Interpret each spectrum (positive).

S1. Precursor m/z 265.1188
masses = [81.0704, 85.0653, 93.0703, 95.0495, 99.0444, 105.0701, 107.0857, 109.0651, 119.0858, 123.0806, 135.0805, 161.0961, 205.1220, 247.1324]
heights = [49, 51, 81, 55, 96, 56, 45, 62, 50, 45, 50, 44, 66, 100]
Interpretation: Composition C13H17N2O4+; not identified further. Likely class: Carboxylic acids and derivatives. A better scan would help confirm this. RT 237 s.
Annotated peaks: 161.0961 = C11H13O+; 135.0805 = C9H11O+; 119.0858 = C9H11+; 109.0651 = C7H9O+; 107.0857 = C8H11+; 105.0701 = C8H9+; 99.0444 = C5H7O2+; 95.0495 = C6H7O+; 93.0703 = C7H9+; 85.0653 = C5H9O+; 81.0704 = C6H9+

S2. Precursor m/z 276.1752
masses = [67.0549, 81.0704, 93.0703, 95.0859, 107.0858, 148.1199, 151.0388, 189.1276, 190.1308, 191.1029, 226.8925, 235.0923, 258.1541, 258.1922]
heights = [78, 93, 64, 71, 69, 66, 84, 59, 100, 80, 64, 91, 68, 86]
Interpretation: Ion formula probably C20H22N+. A better scan would help confirm this. RT 237 s.

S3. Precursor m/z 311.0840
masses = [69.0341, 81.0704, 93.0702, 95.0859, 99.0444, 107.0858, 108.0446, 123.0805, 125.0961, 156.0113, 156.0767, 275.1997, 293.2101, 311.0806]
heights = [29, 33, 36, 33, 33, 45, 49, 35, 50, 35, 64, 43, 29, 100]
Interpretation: [M+H]+ of C12H14N4O4S; probably Sulfadimethoxine, COc1cc(NS(=O)(=O)c2ccc(N)cc2)nc(OC)n1 or a near isomer. Likely class: Benzene and substituted derivatives. A better scan would help confirm this. RT 237 s.
Possible structures for C12H14N4O4S [M+H]+ (probability): Sulfadimethoxine, COc1cc(NS(=O)(=O)c2ccc(N)cc2)nc(OC)n1 35%; Sulfadoxine, COc1ncnc(NS(=O)(=O)c2ccc(N)cc2)c1OC 7%; sulphamoprine, COc1cc(OC)nc(NS(=O)(=O)c2ccc(N)cc2)n1 5%; something else 53%
Annotated peaks: 311.0806 = C12H15N4O4S+ (precursor); 156.0767 = C6H10N3O2+; 156.0113 = C6H6NO2S+; 125.0961 = C8H13O+; 108.0446 = C6H6NO+; 107.0858 = C8H11+; 99.0444 = C5H7O2+; 95.0859 = C7H11+; 93.0702 = C7H9+; 81.0704 = C6H9+; 69.0341 = C4H5O+

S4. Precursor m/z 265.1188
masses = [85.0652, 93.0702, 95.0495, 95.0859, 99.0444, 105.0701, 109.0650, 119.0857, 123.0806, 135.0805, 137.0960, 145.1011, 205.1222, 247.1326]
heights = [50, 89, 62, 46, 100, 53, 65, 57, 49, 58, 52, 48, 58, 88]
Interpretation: Likely Phenylacetylglutamine, NC(=O)CCC(NC(=O)Cc1ccccc1)C(=O)O (C13H16N2O4, [M+H]+). Likely class: Carboxylic acids and derivatives. A better scan would help confirm this. RT 237 s.
Possible structures for C13H16N2O4 [M+H]+ (probability): Phenylacetylglutamine, NC(=O)CCC(NC(=O)Cc1ccccc1)C(=O)O 84%; something else 16%
Annotated peaks: 145.1011 = C11H13+; 137.0960 = C9H13O+; 135.0805 = C9H11O+; 119.0857 = C9H11+; 109.0650 = C7H9O+; 105.0701 = C8H9+; 99.0444 = C5H7O2+; 95.0859 = C7H11+; 95.0495 = C6H7O+; 93.0702 = C7H9+; 85.0652 = C5H9O+

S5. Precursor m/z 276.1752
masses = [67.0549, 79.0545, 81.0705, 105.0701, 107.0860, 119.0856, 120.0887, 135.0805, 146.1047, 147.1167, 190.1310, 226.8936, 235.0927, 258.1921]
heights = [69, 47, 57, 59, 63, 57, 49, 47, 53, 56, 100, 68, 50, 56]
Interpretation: Ion formula probably C20H22N+. A better scan would help confirm this. RT 237 s.

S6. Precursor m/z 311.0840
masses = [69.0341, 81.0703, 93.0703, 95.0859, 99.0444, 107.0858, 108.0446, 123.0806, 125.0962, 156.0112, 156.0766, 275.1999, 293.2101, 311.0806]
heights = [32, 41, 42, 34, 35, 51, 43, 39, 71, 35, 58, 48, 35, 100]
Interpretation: [M+H]+ of C12H14N4O4S; probably Sulfadimethoxine, COc1cc(NS(=O)(=O)c2ccc(N)cc2)nc(OC)n1 or a near isomer. Likely class: Benzene and substituted derivatives. A better scan would help confirm this. RT 237 s.
Possible structures for C12H14N4O4S [M+H]+ (probability): Sulfadimethoxine, COc1cc(NS(=O)(=O)c2ccc(N)cc2)nc(OC)n1 35%; Sulfadoxine, COc1ncnc(NS(=O)(=O)c2ccc(N)cc2)c1OC 7%; sulphamoprine, COc1cc(OC)nc(NS(=O)(=O)c2ccc(N)cc2)n1 5%; something else 53%
Annotated peaks: 311.0806 = C12H15N4O4S+ (precursor); 156.0766 = C6H10N3O2+; 156.0112 = C6H6NO2S+; 125.0962 = C8H13O+; 108.0446 = C6H6NO+; 107.0858 = C8H11+; 99.0444 = C5H7O2+; 95.0859 = C7H11+; 93.0703 = C7H9+; 81.0703 = C6H9+; 69.0341 = C4H5O+

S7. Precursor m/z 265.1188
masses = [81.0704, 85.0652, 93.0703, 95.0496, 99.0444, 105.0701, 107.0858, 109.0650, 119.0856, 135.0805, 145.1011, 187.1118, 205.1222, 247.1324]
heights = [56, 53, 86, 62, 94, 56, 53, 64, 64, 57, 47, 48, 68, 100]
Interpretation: Composition C13H17N2O4+; not identified further. Likely class: Carboxylic acids and derivatives. A better scan would help confirm this. RT 238 s.
Annotated peaks: 145.1011 = C11H13+; 135.0805 = C9H11O+; 119.0856 = C9H11+; 109.0650 = C7H9O+; 107.0858 = C8H11+; 105.0701 = C8H9+; 99.0444 = C5H7O2+; 95.0496 = C6H7O+; 93.0703 = C7H9+; 85.0652 = C5H9O+; 81.0704 = C6H9+

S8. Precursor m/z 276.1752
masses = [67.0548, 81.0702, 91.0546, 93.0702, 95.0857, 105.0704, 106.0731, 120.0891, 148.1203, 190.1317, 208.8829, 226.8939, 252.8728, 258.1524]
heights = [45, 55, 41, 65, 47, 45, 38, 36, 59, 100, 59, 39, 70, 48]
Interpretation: Ion formula probably C20H22N+. A better scan would help confirm this. RT 238 s.

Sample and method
Source given for the study: chemicals
Acquired on: Q Exactive Plus
Preparation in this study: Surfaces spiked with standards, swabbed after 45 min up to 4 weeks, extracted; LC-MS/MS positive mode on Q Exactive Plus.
This injection: dose: 0.005 uM; setting: Metal surface; material: hydroxybupropion; time: 40320 min
Study: Swabbing Project Massive Documents data
Tags: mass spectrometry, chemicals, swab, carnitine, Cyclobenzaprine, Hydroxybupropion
